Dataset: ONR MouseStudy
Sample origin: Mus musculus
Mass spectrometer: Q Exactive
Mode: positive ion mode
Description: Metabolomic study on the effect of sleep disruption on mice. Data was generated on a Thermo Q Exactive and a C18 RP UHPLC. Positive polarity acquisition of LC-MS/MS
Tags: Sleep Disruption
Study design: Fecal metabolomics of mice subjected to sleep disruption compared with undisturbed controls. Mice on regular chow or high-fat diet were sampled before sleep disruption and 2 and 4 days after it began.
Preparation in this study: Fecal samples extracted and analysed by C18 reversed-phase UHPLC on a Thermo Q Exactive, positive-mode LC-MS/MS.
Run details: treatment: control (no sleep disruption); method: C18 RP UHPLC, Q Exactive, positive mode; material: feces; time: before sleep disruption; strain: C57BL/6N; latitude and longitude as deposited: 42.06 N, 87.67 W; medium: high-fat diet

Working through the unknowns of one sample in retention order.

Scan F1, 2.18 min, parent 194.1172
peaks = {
    194.1175: (100, "C11H16NO2+ precursor"),
    135.0440: (53, "C8H7O2+ (loss of C3H9N)"),
    58.0656: (17, "C3H8N+"),
    133.1010: (5, "C10H13+ (loss of CH3NO2)"),
    136.0474: 5,
    59.0496: (3, "C3H7O+"),
    107.0490: (3, "C7H7O+ (loss of C4H9NO)"),
    170.9730: 3,
    138.0656: 2,
    141.9699: 1
}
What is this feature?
Likely formula C11H16NO2 ([M]+, ion C11H16NO2+).
Possible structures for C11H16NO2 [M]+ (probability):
  (4-carboxyphenyl)methyl-trimethylazanium, C[N+](C)(C)Cc1ccc(C(=O)O)cc1 (0.56)
  (3-carboxyphenyl)methyl-trimethylazanium, C[N+](C)(C)Cc1cccc(C(=O)O)c1 (0.06)
  not listed (0.38)

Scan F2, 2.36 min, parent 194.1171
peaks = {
    194.1176: (100, "C11H16NO2+ precursor"),
    135.0440: (49, "C8H7O2+ (loss of C3H9N)"),
    58.0656: (15, "C3H8N+"),
    136.0476: 5,
    107.0490: (3, "C7H7O+ (loss of C4H9NO)"),
    59.0496: (3, "C3H7O+"),
    170.9732: 2,
    141.9707: 2,
    89.0599: 1,
    135.1169: 1,
    81.0700: 1
}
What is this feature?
Likely formula C11H16NO2 ([M]+, ion C11H16NO2+).
Possible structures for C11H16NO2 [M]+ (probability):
  (4-carboxyphenyl)methyl-trimethylazanium, C[N+](C)(C)Cc1ccc(C(=O)O)cc1 (0.56)
  (3-carboxyphenyl)methyl-trimethylazanium, C[N+](C)(C)Cc1cccc(C(=O)O)c1 (0.06)
  not listed (0.38)

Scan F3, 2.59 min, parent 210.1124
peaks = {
    124.0757: (100, "C7H10NO+ (loss of C4H6O2)"),
    210.1125: (34, "C11H16NO3+ precursor"),
    164.1071: (17, "C10H14NO+ (loss of CH2O2)"),
    168.0769: 17,
    192.1015: (15, "C11H14NO2+ (loss of H2O)"),
    150.0662: 14,
    152.0066: 11,
    125.0789: 7,
    165.0910: (6, "C10H13O2+ (loss of CH3NO)"),
    123.0806: (6, "C8H11O+ (loss of C3H5NO2)"),
    95.0856: (5, "C7H11+"),
    84.9598: 5,
    168.1011: 4,
    80.9480: 3,
    140.1069: 3,
    165.1107: 3,
    167.0937: 3,
    81.0701: 2
}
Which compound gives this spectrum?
Likely formula C11H15NO3 ([M+H]+, ion C11H16NO3+).

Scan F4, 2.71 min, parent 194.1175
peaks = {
    194.1175: (100, "C11H16NO2+ precursor"),
    135.0440: (49, "C8H7O2+ (loss of C3H9N)"),
    58.0656: (15, "C3H8N+"),
    136.0478: 5,
    170.9730: 3,
    133.1013: (2, "C10H13+ (loss of CH3NO2)"),
    107.0493: 1,
    109.9585: 1,
    147.1167: 1,
    135.1164: 1,
    59.0496: 1,
    138.0663: 1,
    89.0597: 1
}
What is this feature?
Likely formula C11H16NO2 ([M]+, ion C11H16NO2+).
Possible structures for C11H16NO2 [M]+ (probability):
  (4-carboxyphenyl)methyl-trimethylazanium, C[N+](C)(C)Cc1ccc(C(=O)O)cc1 (0.56)
  (3-carboxyphenyl)methyl-trimethylazanium, C[N+](C)(C)Cc1cccc(C(=O)O)c1 (0.06)
  not listed (0.38)

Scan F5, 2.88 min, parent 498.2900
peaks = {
    120.0809: (100, "C8H10N+"),
    126.0219: (27, "C2H8NO3S+"),
    86.0965: (27, "C5H12N+"),
    110.0714: 25,
    462.2653: (16, "C26H40NO4S+ (loss of 2 H2O)"),
    319.2408: (16, "C24H31+"),
    70.0654: (15, "C4H8N+"),
    337.2520: (13, "C24H33O+"),
    227.1441: (11, "C16H19O+"),
    72.0813: (10, "C4H10N+"),
    207.1132: 10,
    133.0609: 9,
    208.0639: (9, "C7H14NO4S+"),
    136.0757: (5, "C8H10NO+"),
    162.0908: (5, "C10H12NO+"),
    209.1329: (4, "C16H17+"),
    102.0552: (4, "C4H8NO2+"),
    166.0868: 4,
    93.0700: 4,
    338.2576: 3,
    227.1801: 3,
    129.1024: 3,
    84.0812: 3,
    211.1488: 3,
    81.0701: 3,
    145.1010: 3,
    235.1464: 3,
    159.1158: 3
}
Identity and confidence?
[M+H-H2O]+ of C26H45NO7S; a weak lead is Taurocholic acid, CC(CCC(=O)NCCS(=O)(=O)O)C1CCC2C3C(O)CC4CC(O)CCC4(C)C3CC(O)C12C or something close to it.

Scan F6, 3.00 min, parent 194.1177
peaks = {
    194.1176: (100, "C11H16NO2+ precursor"),
    135.0441: (49, "C8H7O2+ (loss of C3H9N)"),
    58.0657: (16, "C3H8N+"),
    136.0478: 6,
    170.9732: 3,
    107.0491: (2, "C7H7O+ (loss of C4H9NO)"),
    89.0598: 1,
    138.0661: 1
}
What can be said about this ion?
Likely formula C11H16NO2 ([M]+, ion C11H16NO2+).
Possible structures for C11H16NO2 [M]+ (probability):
  (4-carboxyphenyl)methyl-trimethylazanium, C[N+](C)(C)Cc1ccc(C(=O)O)cc1 (0.56)
  (3-carboxyphenyl)methyl-trimethylazanium, C[N+](C)(C)Cc1cccc(C(=O)O)c1 (0.06)
  not listed (0.38)

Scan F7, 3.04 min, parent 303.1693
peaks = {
    180.1019: (100, "C10H14NO2+"),
    124.0757: (23, "C7H10NO+"),
    181.1053: 11,
    303.1696: (4, "C17H23N2O3+ precursor"),
    138.0912: 3
}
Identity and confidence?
Ion formula probably C17H23N2O3+.

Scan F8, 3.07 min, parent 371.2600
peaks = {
    353.2475: (100, "C24H33O2+ (loss of H2O)"),
    371.2596: (69, "C24H35O3+ precursor"),
    95.0856: (35, "C7H11+"),
    211.1481: (32, "C16H19+"),
    159.1166: (31, "C12H15+"),
    145.1017: (31, "C11H13+"),
    124.0758: 26,
    335.2372: (26, "C24H31O+ (loss of 2 H2O)"),
    107.0856: (23, "C8H11+"),
    81.0700: (23, "C6H9+"),
    147.1169: (23, "C11H15+"),
    354.2515: 22,
    119.0854: (20, "C9H11+"),
    126.0219: 19,
    157.1010: (19, "C12H13+"),
    270.1967: (19, "C19H26O+•"),
    185.1323: (19, "C14H17+"),
    93.0699: (18, "C7H9+"),
    253.1943: (18, "C19H25+"),
    133.1010: (15, "C10H13+"),
    173.1327: (15, "C13H17+"),
    161.1323: (14, "C12H17+"),
    131.0856: (14, "C10H11+"),
    169.1013: (13, "C13H13+"),
    187.1478: (13, "C14H19+"),
    247.1330: (13, "C15H19O3+"),
    121.1012: (13, "C9H13+"),
    167.1067: (13, "C10H15O2+")
}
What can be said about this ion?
Likely formula C24H38O5 ([M+H-2H2O]+, ion C24H35O3+). Class: Steroids and steroid derivatives.
Possible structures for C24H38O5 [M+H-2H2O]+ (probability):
  CC(CCC(=O)O)C1CCC2C3C(=CC(O)C12C)C1(C)CCC(O)CC1CC3O (0.12)
  CC(CCC(=O)O)C1CCC2C3C(=O)C(O)C4CC(O)CCC4(C)C3CCC12C (0.10)
  CC(CCC(=O)O)C1CCC2C3C(O)C=C4CC(O)CCC4(C)C3C(O)CC12C (0.03)
  not listed (0.75)

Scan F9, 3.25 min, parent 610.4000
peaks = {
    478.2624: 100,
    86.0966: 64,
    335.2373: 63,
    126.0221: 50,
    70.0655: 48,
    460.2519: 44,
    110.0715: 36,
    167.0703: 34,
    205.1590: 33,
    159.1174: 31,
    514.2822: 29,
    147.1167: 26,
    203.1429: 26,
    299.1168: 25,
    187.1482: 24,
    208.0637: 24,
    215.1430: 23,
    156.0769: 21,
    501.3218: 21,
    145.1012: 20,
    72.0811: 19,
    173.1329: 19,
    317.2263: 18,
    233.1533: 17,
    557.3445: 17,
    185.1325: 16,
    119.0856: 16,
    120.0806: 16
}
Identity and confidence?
By mass alone: 173.1329 C13H17+, 159.1174 C12H15+, 147.1167 C11H15+, 145.1012 C11H13+, 120.0806 C8H10N+, 119.0856 C9H11+, 86.0966 C5H12N+, 72.0811 C4H10N+, 70.0655 C4H8N+. Often a marker: 120.0806 (phenylalanine immonium), 86.0966 (leucine or isoleucine immonium), 70.0655 (proline immonium); isomers are possible.

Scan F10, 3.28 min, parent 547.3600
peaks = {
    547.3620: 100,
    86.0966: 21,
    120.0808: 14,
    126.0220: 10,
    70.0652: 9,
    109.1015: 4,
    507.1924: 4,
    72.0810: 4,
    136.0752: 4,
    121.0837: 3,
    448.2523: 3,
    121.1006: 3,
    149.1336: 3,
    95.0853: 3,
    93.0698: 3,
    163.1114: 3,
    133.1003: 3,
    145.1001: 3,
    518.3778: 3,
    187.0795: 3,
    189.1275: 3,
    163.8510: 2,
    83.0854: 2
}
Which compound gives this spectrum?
By mass alone: 133.1003 C10H13+, 121.1006 C9H13+, 120.0808 C8H10N+, 109.1015 C8H13+, 95.0853 C7H11+, 93.0698 C7H9+, 86.0966 C5H12N+, 83.0854 C6H11+, 72.0810 C4H10N+, 70.0652 C4H8N+. Often a marker: 120.0808 (phenylalanine immonium), 86.0966 (leucine or isoleucine immonium), 70.0652 (proline immonium); isomers are possible.

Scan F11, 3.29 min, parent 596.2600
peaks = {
    345.1787: 100,
    462.2672: (85, "C22H40NO9+"),
    126.0220: (73, "C2H8NO3S+"),
    337.2523: (58, "C24H33O+"),
    346.1804: 47,
    470.2634: 35,
    344.1709: 31,
    319.2417: (29, "C24H31+"),
    463.2706: 25,
    209.1325: (22, "C16H17+"),
    227.1433: (21, "C16H19O+"),
    208.0639: (19, "C7H14NO4S+"),
    464.2826: 18,
    338.2552: 16,
    471.2663: 16,
    199.1481: (16, "C15H19+"),
    166.0864: (15, "C9H12NO2+"),
    159.1172: (13, "C12H15+"),
    213.1636: (12, "C16H21+"),
    480.2780: (11, "C22H42NO10+"),
    227.1786: (9, "C17H23+"),
    180.1022: (8, "C10H14NO2+"),
    211.1483: (8, "C16H19+"),
    185.1327: (8, "C14H17+"),
    225.1641: (8, "C17H21+"),
    83.0857: (7, "C6H11+"),
    320.2453: 7,
    241.1948: (7, "C18H25+")
}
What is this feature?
Ion formula probably C26H46NO10S2+.
Possible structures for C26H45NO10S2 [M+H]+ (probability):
  3-Sulfocholyltaurine, CC(CCC(=O)NCCS(=O)(=O)O)C1CCC2C3C(O)CC4CC(OS(=O)(=O)O)CCC4(C)C3CC(O)C12C (0.35)
  not listed (0.65)

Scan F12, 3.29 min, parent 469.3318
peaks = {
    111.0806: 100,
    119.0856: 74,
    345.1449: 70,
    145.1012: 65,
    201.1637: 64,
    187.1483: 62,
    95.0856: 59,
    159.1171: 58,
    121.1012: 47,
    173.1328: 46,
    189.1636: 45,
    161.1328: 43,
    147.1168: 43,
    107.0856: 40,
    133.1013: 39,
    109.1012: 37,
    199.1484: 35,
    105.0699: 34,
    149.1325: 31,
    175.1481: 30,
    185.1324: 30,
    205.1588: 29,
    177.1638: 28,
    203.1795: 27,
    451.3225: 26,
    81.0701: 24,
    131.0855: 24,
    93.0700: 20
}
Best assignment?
Losses from the precursor: H2O to 451.3225. By mass alone: 173.1328 C13H17+, 161.1328 C12H17+, 159.1171 C12H15+, 149.1325 C11H17+, 147.1168 C11H15+, 145.1012 C11H13+, 133.1013 C10H13+, 131.0855 C10H11+, 121.1012 C9H13+, 119.0856 C9H11+, 109.1012 C8H13+, 107.0856 C8H11+, 105.0699 C8H9+, 95.0856 C7H11+, 93.0700 C7H9+, 81.0701 C6H9+.

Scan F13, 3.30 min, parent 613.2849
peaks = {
    462.2673: (100, "C22H40NO9+"),
    337.2522: 50,
    126.0220: (44, "C2H8NO3S+"),
    480.2776: (37, "C22H42NO10+"),
    463.2704: 33,
    365.1474: (33, "C16H29O5S2+"),
    319.2417: 22,
    498.2883: 17,
    209.1325: 17,
    227.1433: (16, "C16H19O+"),
    208.0639: (14, "C7H14NO4S+"),
    481.2810: 13,
    338.2555: 13,
    202.0836: 10,
    199.1482: (8, "C15H19+"),
    366.1493: 8,
    213.1639: (8, "C16H21+"),
    321.1572: 8,
    516.2982: (7, "C26H46NO7S+ (loss of H3NO3S)"),
    227.1790: (7, "C17H23+"),
    159.1172: (6, "C12H15+"),
    320.2454: 6,
    313.1513: (6, "C13H29O4S2+"),
    499.2921: 6,
    325.1519: 5,
    225.1643: (4, "C17H21+"),
    241.1945: (4, "C18H25+"),
    490.2300: (4, "C23H40NO6S2+")
}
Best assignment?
[M+NH4]+ of C26H45NO10S2; a weak lead is 3-Sulfocholyltaurine, CC(CCC(=O)NCCS(=O)(=O)O)C1CCC2C3C(O)CC4CC(OS(=O)(=O)O)CCC4(C)C3CC(O)C12C or something close to it.
Possible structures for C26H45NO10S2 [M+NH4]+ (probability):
  3-Sulfocholyltaurine, CC(CCC(=O)NCCS(=O)(=O)O)C1CCC2C3C(O)CC4CC(OS(=O)(=O)O)CCC4(C)C3CC(O)C12C (0.28)
  CC(CCC(=O)NCCS(=O)(=O)O)C1CCC2C3C(OS(=O)(=O)O)CC4CC(O)CCC4(C)C3CC(O)C12C (0.14)
  CC(CCC(=O)NCCS(=O)(=O)O)C1CCC2C3C(O)CC4CC(O)CCC4(C)C3CC(OS(=O)(=O)O)C12C (in silico) (0.03)
  not listed (0.55)

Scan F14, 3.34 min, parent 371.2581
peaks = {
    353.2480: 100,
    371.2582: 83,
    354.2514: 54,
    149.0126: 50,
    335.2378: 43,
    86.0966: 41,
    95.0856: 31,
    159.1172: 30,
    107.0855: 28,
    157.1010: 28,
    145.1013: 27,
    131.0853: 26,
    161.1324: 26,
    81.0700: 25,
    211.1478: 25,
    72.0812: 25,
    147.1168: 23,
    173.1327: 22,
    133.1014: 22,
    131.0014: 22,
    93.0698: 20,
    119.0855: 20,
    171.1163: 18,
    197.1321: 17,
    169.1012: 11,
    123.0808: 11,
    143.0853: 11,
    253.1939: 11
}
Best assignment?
Losses from the precursor: H2O to 353.2480, 2 H2O to 335.2378. By mass alone: 173.1327 C13H17+, 171.1163 C13H15+, 169.1012 C13H13+, 161.1324 C12H17+, 159.1172 C12H15+, 157.1010 C12H13+, 147.1168 C11H15+, 145.1013 C11H13+, 143.0853 C11H11+, 133.1014 C10H13+, 131.0853 C10H11+, 123.0808 C8H11O+, 119.0855 C9H11+, 107.0855 C8H11+, 95.0856 C7H11+, 93.0698 C7H9+, 86.0966 C5H12N+, 81.0700 C6H9+, 72.0812 C4H10N+. Often a marker: 86.0966 (leucine or isoleucine immonium); isomers are possible.

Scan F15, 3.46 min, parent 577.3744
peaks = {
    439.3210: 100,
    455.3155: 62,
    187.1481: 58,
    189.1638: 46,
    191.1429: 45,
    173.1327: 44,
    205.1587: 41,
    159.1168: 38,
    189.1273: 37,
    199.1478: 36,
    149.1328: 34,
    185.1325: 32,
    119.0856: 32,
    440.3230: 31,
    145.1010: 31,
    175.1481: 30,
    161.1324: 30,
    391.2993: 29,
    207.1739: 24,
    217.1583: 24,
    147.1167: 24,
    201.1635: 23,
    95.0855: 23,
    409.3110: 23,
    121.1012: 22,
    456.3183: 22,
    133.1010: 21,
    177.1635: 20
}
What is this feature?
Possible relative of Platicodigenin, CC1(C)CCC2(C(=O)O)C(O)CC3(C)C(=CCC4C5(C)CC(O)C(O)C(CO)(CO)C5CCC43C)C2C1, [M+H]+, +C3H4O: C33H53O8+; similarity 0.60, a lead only. Ranked ion formulas (unconfirmed): C33H53O8+, score 0.61. If C33H53O8+: assigned ions: 455.3155 C29H43O4+, 439.3210 C29H43O3+, 409.3110 C28H41O2+, 217.1583 C15H21O+, 207.1739 C14H23O+, 205.1587 C14H21O+, 201.1635 C15H21+, 199.1478 C15H19+, 191.1429 C13H19O+, 189.1638 C14H21+, 189.1273 C13H17O+, 187.1481 C14H19+, 185.1325 C14H17+, 177.1635 C13H21+, 175.1481 C13H19+, 173.1327 C13H17+, 161.1324 C12H17+, 159.1168 C12H15+, 149.1328 C11H17+, 147.1167 C11H15+, 145.1010 C11H13+, 133.1010 C10H13+, 121.1012 C9H13+, 119.0856 C9H11+, 95.0855 C7H11+.

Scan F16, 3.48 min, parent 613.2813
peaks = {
    462.2671: (100, "C22H40NO9+"),
    337.2522: 45,
    126.0219: (40, "C2H8NO3S+"),
    480.2776: (34, "C22H42NO10+"),
    463.2696: 32,
    319.2419: 22,
    498.2884: 16,
    227.1432: (15, "C16H19O+"),
    208.0640: (14, "C7H14NO4S+"),
    481.2806: 12,
    209.1326: 12,
    338.2555: 11,
    199.1479: (8, "C15H19+"),
    159.1168: (7, "C12H15+"),
    320.2453: 6,
    213.1636: (6, "C16H21+"),
    227.1781: (5, "C17H23+"),
    516.3010: (5, "C26H46NO7S+ (loss of H3NO3S)"),
    499.2932: 5,
    241.1936: 4,
    86.0964: 4,
    211.1483: 4,
    225.1640: 3,
    180.1019: 3,
    145.1011: 3,
    107.0855: 3,
    241.1591: 3,
    185.1317: 3
}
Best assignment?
[M+NH4]+ of C26H45NO10S2; a weak lead is 3-Sulfocholyltaurine, CC(CCC(=O)NCCS(=O)(=O)O)C1CCC2C3C(O)CC4CC(OS(=O)(=O)O)CCC4(C)C3CC(O)C12C or something close to it.
Possible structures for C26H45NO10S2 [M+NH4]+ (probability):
  3-Sulfocholyltaurine, CC(CCC(=O)NCCS(=O)(=O)O)C1CCC2C3C(O)CC4CC(OS(=O)(=O)O)CCC4(C)C3CC(O)C12C (0.28)
  CC(CCC(=O)NCCS(=O)(=O)O)C1CCC2C3C(OS(=O)(=O)O)CC4CC(O)CCC4(C)C3CC(O)C12C (0.14)
  CC(CCC(=O)NCCS(=O)(=O)O)C1CCC2C3C(O)CC4CC(O)CCC4(C)C3CC(OS(=O)(=O)O)C12C (in silico) (0.03)
  not listed (0.55)

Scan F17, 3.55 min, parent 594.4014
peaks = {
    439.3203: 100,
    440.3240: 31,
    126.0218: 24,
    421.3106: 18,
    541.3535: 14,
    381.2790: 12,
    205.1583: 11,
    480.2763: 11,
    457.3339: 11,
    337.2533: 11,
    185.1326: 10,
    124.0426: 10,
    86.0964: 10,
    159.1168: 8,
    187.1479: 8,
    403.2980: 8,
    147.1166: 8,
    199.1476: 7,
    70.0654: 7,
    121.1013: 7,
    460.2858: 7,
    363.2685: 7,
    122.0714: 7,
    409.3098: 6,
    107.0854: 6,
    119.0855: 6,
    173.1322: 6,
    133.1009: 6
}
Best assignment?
Likely formula C33H52O8 ([M+NH4]+, ion C33H56NO8+). Some main peaks are unassigned, so the spectrum may be mixed.

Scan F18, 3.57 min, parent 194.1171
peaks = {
    194.1173: (100, "C11H16NO2+ precursor"),
    135.0439: (46, "C8H7O2+ (loss of C3H9N)"),
    58.0656: (15, "C3H8N+"),
    136.0473: 5,
    107.0488: (2, "C7H7O+ (loss of C4H9NO)"),
    170.9734: 1,
    138.0654: 1,
    135.1171: 1,
    105.0697: 1,
    89.0598: 1
}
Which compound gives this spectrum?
Likely formula C11H16NO2 ([M]+, ion C11H16NO2+).
Possible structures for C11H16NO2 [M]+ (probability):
  (4-carboxyphenyl)methyl-trimethylazanium, C[N+](C)(C)Cc1ccc(C(=O)O)cc1 (0.56)
  (3-carboxyphenyl)methyl-trimethylazanium, C[N+](C)(C)Cc1cccc(C(=O)O)c1 (0.06)
  not listed (0.38)

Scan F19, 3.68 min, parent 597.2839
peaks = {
    464.2825: 100,
    126.0219: (47, "C2H8NO3S+"),
    465.2857: 31,
    462.2673: (15, "C22H40NO9+"),
    201.1635: (14, "C15H21+"),
    208.0636: (14, "C7H14NO4S+"),
    337.2516: 12,
    339.2672: (11, "C24H35O+"),
    215.1794: (10, "C16H23+"),
    161.1327: (9, "C12H17+"),
    482.2937: 9,
    175.1478: (8, "C13H19+"),
    321.2570: 7,
    463.2709: 7,
    147.1168: (7, "C11H15+"),
    86.0965: (5, "C5H12N+"),
    149.1324: (5, "C11H17+"),
    189.1635: (5, "C14H21+"),
    199.1477: (5, "C15H19+"),
    120.0810: (5, "C8H10N+"),
    319.2417: 5,
    159.1170: (5, "C12H15+"),
    107.0855: (4, "C8H11+"),
    81.0700: (4, "C6H9+"),
    135.1164: (4, "C10H15+"),
    209.1325: 4,
    227.1432: (4, "C16H19O+"),
    338.2551: 4
}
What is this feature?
Likely Taurochenodeoxycholic acid 3-sulfate, CC(CCC(=O)NCCS(=O)(=O)O)C1CCC2C3C(O)CC4CC(OS(=O)(=O)O)CCC4(C)C3CCC12C or a close isomer (C26H45NO9S2, [M+NH4]+). Class: Steroids and steroid derivatives. This scan alone may not settle the call.
Possible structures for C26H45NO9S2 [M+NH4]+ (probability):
  Taurochenodeoxycholic acid 3-sulfate, CC(CCC(=O)NCCS(=O)(=O)O)C1CCC2C3C(O)CC4CC(OS(=O)(=O)O)CCC4(C)C3CCC12C (0.31)
  Taurochenodeoxycholic acid 7-sulfate, CC(CCC(=O)NCCS(=O)(=O)O)C1CCC2C3C(OS(=O)(=O)O)CC4CC(O)CCC4(C)C3CCC12C (0.10)
  taurodeoxycholic acid 3-sulfate, CC(CCC(=O)NCCS(=O)(=O)O)C1CCC2C3CCC4CC(OS(=O)(=O)O)CCC4(C)C3CC(O)C12C (0.07)
  not listed (0.52)
